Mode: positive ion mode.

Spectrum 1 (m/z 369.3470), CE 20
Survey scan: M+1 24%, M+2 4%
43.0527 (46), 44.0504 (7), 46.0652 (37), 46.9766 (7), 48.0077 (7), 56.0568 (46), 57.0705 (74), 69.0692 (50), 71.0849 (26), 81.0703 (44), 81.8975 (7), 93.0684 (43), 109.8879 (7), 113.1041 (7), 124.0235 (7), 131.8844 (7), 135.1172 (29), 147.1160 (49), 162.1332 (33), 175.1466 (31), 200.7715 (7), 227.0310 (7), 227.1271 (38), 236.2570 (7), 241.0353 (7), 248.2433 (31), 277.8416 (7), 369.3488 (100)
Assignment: Ion formula probably C27H45+. This spectrum alone may not be enough to confirm it. (p = 0.68). RT = 19.5 min

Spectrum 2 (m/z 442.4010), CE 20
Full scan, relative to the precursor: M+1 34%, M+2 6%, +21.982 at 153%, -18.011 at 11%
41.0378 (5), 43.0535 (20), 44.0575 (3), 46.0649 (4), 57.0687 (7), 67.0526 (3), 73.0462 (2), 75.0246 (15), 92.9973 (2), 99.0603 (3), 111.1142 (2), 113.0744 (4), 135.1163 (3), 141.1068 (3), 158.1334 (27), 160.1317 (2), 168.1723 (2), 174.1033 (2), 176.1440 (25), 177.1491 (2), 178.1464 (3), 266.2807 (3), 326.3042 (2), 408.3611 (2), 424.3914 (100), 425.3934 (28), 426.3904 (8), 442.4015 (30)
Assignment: Candidate ion formulas, none certain: C30H52NO+ 0.91. Top candidate: [M+H]+ of C30H51NO. Under C30H52NO+: fragment formulas: 424.3914 C30H50N+, 176.1440 C12H18N+, 57.0687 C4H9+, 43.0535 C3H7+. Losses from the precursor: H2O to 424.3914. RT = 19.5 min

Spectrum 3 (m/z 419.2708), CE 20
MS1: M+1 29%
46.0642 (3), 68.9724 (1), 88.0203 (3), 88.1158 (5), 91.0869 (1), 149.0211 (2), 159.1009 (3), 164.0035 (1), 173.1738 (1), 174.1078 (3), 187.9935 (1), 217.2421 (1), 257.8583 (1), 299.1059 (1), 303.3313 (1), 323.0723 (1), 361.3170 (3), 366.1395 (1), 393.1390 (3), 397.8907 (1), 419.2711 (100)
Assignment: By mass alone: 173.1738 C8H21N4+, 91.0869 C3H11N2O+, 46.0642 C2H8N+. RT = 19.5 min

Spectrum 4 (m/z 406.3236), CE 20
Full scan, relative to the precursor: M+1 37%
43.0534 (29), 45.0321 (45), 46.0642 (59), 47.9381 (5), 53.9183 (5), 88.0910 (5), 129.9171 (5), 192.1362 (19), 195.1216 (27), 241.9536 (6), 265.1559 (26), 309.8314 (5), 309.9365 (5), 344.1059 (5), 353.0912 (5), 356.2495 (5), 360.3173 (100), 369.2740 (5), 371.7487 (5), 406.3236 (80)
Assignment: Candidate ion formulas, none certain: C20H44N3O5+ 0.46. Losses from the precursor: CH2O2 to 360.3173. By mass alone: 46.0642 C2H8N+, 45.0321 C2H5O+, 43.0534 C3H7+. RT = 19.5 min

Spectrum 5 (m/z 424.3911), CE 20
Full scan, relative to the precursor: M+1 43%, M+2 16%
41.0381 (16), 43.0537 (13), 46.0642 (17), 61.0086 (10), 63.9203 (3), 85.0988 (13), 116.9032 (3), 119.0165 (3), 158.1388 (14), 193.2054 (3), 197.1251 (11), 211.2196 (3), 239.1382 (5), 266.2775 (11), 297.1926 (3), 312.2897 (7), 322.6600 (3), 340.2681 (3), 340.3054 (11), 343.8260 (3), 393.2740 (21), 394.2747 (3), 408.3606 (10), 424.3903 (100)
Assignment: By mass alone: 46.0642 C2H8N+, 43.0537 C3H7+, 41.0381 C3H5+. RT = 19.5 min

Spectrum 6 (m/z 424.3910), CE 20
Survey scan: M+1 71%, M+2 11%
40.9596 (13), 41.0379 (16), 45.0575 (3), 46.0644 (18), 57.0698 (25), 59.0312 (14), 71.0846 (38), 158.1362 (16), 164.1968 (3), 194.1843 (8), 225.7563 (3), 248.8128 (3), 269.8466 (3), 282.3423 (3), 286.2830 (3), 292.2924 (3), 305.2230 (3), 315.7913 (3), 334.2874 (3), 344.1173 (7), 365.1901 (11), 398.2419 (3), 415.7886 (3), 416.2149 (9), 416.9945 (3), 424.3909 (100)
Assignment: Candidate ion formulas, none certain: C30H50N+ 0.10. By mass alone: 71.0846 C5H11+, 57.0698 C4H9+, 46.0644 C2H8N+. RT = 19.5 min

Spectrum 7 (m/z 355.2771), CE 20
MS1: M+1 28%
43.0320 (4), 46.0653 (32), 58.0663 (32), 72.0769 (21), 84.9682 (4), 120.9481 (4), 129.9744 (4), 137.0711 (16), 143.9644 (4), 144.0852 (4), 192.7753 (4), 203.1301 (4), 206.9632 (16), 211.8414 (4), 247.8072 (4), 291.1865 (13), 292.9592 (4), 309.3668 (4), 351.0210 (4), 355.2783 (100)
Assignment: By mass alone: 58.0663 C3H8N+, 46.0653 C2H8N+. RT = 19.5 min

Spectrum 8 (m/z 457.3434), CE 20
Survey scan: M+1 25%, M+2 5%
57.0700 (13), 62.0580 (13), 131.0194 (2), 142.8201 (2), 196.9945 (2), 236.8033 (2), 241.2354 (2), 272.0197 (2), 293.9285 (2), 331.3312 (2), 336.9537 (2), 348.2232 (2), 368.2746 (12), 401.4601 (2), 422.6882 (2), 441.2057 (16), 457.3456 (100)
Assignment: By mass alone: 62.0580 C2H8NO+, 57.0700 C4H9+. RT = 19.5 min

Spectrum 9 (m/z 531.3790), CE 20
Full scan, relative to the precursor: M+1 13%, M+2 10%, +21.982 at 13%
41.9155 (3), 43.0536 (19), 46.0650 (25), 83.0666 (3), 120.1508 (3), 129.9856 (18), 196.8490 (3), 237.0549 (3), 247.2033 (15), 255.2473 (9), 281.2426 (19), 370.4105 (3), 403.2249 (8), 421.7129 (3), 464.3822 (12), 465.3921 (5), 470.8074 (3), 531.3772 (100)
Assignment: By mass alone: 46.0650 C2H8N+, 43.0536 C3H7+. RT = 19.5 min

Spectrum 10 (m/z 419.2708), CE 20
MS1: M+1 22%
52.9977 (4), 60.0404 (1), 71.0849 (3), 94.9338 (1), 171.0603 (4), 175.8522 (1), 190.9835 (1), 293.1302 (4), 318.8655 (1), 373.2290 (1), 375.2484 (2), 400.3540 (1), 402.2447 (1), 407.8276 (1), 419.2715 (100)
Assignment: Losses from the precursor: NH3 to 402.2447, C2H6O to 373.2290. By mass alone: 71.0849 C5H11+. RT = 19.5 min

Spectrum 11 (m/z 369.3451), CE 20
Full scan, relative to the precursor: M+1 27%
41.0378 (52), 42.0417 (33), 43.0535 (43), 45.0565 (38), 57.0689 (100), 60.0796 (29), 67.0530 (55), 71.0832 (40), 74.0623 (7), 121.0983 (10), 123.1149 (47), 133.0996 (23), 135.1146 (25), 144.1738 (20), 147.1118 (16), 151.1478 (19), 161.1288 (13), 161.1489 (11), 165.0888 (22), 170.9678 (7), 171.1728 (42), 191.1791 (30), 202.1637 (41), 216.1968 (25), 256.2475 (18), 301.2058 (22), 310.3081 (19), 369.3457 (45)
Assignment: Candidate ion formulas, none certain: C22H45N2O2+ 0.51. Top candidate: [M+H]+ of C22H44N2O2. Under C22H45N2O2+: fragments: 123.1149 C9H15+, 67.0530 C5H7+, 57.0689 C4H9+, 41.0378 C3H5+. RT = 19.5 min

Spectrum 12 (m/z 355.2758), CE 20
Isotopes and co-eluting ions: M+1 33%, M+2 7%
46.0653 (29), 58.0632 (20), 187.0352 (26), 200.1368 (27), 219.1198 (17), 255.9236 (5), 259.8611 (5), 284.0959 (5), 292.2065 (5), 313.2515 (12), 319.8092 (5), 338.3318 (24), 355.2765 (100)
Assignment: By mass alone: 58.0632 C3H8N+, 46.0653 C2H8N+. RT = 19.5 min

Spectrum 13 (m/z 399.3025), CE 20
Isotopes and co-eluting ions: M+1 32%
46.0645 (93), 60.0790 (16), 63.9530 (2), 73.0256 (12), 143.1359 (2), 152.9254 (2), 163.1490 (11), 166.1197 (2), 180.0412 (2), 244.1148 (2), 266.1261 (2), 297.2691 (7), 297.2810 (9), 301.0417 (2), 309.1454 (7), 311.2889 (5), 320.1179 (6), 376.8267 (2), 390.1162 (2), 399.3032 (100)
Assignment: By mass alone: 163.1490 C12H19+, 60.0790 C3H10N+, 46.0645 C2H8N+. RT = 19.5 min

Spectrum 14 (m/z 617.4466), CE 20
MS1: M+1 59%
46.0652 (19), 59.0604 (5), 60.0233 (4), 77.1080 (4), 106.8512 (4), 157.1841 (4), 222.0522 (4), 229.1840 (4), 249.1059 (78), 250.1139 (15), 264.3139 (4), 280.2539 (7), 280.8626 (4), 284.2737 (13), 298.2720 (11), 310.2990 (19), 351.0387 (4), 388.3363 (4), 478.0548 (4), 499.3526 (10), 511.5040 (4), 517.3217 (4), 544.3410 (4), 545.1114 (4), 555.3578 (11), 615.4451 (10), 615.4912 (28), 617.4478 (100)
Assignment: By mass alone: 59.0604 C2H7N2+, 46.0652 C2H8N+. RT = 19.5 min

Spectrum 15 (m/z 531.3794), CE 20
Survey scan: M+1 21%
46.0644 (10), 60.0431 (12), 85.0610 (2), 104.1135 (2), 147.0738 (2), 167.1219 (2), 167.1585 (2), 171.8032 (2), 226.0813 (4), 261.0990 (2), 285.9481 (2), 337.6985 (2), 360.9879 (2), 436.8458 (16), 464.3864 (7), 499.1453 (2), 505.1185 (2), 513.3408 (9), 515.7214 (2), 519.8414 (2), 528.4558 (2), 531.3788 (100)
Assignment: By mass alone: 147.0738 C5H11N2O3+, 60.0431 C2H6NO+, 46.0644 C2H8N+. RT = 19.5 min

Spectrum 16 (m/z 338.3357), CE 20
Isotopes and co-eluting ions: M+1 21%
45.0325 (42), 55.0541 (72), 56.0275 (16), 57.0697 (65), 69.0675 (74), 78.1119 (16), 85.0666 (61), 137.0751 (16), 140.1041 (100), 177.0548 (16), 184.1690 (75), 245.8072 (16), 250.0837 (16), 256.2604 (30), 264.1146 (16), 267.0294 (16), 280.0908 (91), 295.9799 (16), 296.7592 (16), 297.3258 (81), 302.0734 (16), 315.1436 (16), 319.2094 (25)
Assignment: Ion formula C22H44NO+; adduct and structure open. A better scan would help confirm this. Much of the strong signal is not assigned to this ion. RT = 19.5 min

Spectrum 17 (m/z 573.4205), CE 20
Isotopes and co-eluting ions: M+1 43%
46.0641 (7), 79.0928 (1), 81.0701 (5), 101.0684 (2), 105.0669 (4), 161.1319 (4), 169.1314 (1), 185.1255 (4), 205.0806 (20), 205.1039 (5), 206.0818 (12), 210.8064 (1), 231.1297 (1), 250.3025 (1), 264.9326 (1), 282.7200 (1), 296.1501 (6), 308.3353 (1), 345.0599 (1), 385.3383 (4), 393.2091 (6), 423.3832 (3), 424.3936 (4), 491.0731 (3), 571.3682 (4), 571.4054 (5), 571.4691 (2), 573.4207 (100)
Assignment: Candidate ion formulas, none certain: C34H57N2O5+ 0.11. By mass alone: 81.0701 C6H9+, 46.0641 C2H8N+. RT = 19.5 min

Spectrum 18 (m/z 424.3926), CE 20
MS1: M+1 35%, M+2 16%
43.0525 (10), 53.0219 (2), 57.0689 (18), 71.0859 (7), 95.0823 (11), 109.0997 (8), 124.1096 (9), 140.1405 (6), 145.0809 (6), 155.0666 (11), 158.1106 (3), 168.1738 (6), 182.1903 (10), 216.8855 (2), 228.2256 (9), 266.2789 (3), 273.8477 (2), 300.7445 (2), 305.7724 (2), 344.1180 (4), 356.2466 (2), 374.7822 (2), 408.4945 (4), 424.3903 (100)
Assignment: By mass alone: 71.0859 C5H11+, 57.0689 C4H9+, 43.0525 C3H7+. RT = 19.5 min

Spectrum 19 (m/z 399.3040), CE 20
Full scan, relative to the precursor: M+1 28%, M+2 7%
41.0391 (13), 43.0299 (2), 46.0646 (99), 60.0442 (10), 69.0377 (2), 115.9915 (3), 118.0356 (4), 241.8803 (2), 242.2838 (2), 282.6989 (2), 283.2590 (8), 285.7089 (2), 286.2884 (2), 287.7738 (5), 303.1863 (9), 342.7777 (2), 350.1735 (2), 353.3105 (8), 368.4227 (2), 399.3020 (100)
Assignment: By mass alone: 60.0442 C2H6NO+, 46.0646 C2H8N+, 41.0391 C3H5+. RT = 19.5 min

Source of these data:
Organism: Homo sapiens
Instrument: Bruker TIMS tof MS
Study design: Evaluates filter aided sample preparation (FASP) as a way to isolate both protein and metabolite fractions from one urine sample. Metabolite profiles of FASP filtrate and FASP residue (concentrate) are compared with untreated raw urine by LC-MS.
Sample metadata: extract: FASP filtrate; material: urine; chromatography: Reversed phase; Bruker Intensity Solo 1.8 C18-2 (2.1 × 100 mm 1.8 μm 90 Å); sample source: Urine
Title: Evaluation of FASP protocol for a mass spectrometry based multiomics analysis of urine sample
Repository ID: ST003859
